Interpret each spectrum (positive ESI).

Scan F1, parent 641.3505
227.0521 10 C8H12NaO6+
245.0619 8 C8H14NaO7+
297.0946 13
315.1049 24 C12H20NaO8+
323.2543 4 C18H36NaO3+
359.0958 7 C15H19O10+
435.3073 12 C24H44NaO5+
527.3188 100
597.3612 54
641.3477 8 C31H54NaO12+ (precursor)
Tentative composition C31H54NaO12+. This ion alone may not settle the call. (p = 0.70). tR 16.0 min.

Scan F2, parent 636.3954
81.0330 9 C5H5O+
97.0279 17 C5H5O2+
109.0279 20 C6H5O2+
115.0385 8 C5H7O3+
127.0385 100 C6H7O3+
187.0598 24 C8H11O5+
241.0704 43 C11H13O6+
259.0809 12 C11H15O7+
283.0806 9 C13H15O7+
301.0914 32 C13H17O8+
Tentative composition C31H58NO12+. (p = 0.71). tR 16.0 min.

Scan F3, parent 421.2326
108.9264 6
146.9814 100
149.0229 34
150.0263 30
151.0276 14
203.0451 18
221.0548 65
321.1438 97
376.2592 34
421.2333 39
Tentatively Tri(butoxyethyl)phosphate, CCCCOCCOP(=O)(OCCOCCCC)OCCOCCCC (C18H39O7P, [M+Na]+). tR 16.1 min.

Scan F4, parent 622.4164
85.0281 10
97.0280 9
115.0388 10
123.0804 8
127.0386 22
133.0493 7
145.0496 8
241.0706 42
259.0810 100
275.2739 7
Small ions: 133.0493 C5H9O4+, 127.0386 C6H7O3+, 123.0804 C8H11O+, 115.0388 C5H7O3+, 97.0280 C5H5O2+, 85.0281 C4H5O2+. tR 16.7 min.

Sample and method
Species: Sorghum bicolor
Instrument: Orbitrap Fusion
Method: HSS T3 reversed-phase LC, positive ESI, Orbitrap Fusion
Strain: accession PI29
Material: root
Title: Sorghum Root Metabolomics
Repository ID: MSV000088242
